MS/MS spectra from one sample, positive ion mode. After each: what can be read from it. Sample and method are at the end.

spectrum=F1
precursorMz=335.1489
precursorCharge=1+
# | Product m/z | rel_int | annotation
1 | 157.101 | 51 | C12H13+
2 | 159.117 | 39 | C12H15+
3 | 171.117 | 41 | C13H15+
4 | 173.096 | 62 | C12H13O+
5 | 187.112 | 63 | C13H15O+
6 | 201.091 | 57 | C13H13O2+
7 | 201.127 | 55 | C14H17O+
8 | 215.107 | 72 | C14H15O2+
9 | 229.086 | 39 | C14H13O3+
10 | 229.122 | 89 | C15H17O2+
11 | 243.102 | 46 | C15H15O3+ (loss of C3H8O3)
12 | 243.138 | 60 | 
13 | 257.117 | 67 | 
14 | 271.132 | 65 | 
15 | 275.128 | 52 | C16H19O4+ (loss of C2H4O2)
16 | 289.143 | 62 | C17H21O4+ (loss of CH2O2)
17 | 317.138 | 50 | C18H21O5+ (loss of H2O)
18 | 335.148 | 100 | C18H23O6+ (precursor)
$$$$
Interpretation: Ion C18H23O6+, likely [M+H]+ of C18H22O6; structure open. (p = 0.84). RT = 5.5 min

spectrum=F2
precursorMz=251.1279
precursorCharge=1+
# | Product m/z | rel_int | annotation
1 | 105.070 | 34 | C8H9+
2 | 107.086 | 37 | C8H11+
3 | 119.086 | 37 | C9H11+
4 | 131.086 | 37 | C10H11+
5 | 135.081 | 46 | C9H11O+
6 | 145.101 | 68 | C11H13+
7 | 149.096 | 62 | C10H13O+
8 | 159.117 | 47 | C12H15+ (loss of C2H4O4)
9 | 163.075 | 63 | C10H11O2+ (loss of C4H8O2)
10 | 163.112 | 56 | C11H15O+ (loss of C3H4O3)
11 | 173.096 | 51 | C12H13O+ (loss of C2H6O3)
12 | 177.091 | 65 | C11H13O2+ (loss of C3H6O2)
13 | 187.112 | 34 | C13H15O+ (loss of CH2O2 + H2O)
14 | 191.070 | 69 | C11H11O3+ (loss of C3H8O)
15 | 191.106 | 100 | C12H15O2+ (loss of C2H4O2)
16 | 205.122 | 72 | C13H17O2+ (loss of CH2O2)
17 | 233.116 | 40 | 
18 | 251.128 | 90 | C14H19O4+ (precursor)
$$$$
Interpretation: Ion C14H19O4+, likely [M+H]+ of C14H18O4; structure open. (p = 0.85). RT = 5.5 min

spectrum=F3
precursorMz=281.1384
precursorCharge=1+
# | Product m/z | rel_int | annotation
1 | 105.070 | 39 | C8H9+
2 | 119.086 | 48 | C9H11+
3 | 133.101 | 56 | C10H13+
4 | 147.081 | 50 | C10H11O+
5 | 147.117 | 49 | C11H15+
6 | 161.060 | 41 | C10H9O2+
7 | 161.096 | 69 | C11H13O+
8 | 175.076 | 48 | C11H11O2+
9 | 175.112 | 100 | C12H15O+
10 | 179.107 | 38 | C11H15O2+
11 | 189.091 | 52 | C12H13O2+ (loss of C3H8O3)
12 | 203.107 | 84 | C13H15O2+ (loss of C2H6O3)
13 | 217.122 | 58 | C14H17O2+ (loss of CH2O2 + H2O)
14 | 221.079 | 50 | 
15 | 221.116 | 91 | 
16 | 235.132 | 52 | 
17 | 249.112 | 45 | 
18 | 263.128 | 41 | C15H19O4+ (loss of H2O)
$$$$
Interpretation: Ion C15H21O5+, likely [M+H]+ of C15H20O5; structure open. (p = 0.83). RT = 5.6 min

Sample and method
Source given for the study: environmental samples
Instrument: Q Exactive HF
Preparation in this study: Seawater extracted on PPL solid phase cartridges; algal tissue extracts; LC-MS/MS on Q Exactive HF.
Water position: Mid_water
Material: seawater dissolved organic matter
Setting: kelp forest site 1
Extract: PPL solid phase extraction
Data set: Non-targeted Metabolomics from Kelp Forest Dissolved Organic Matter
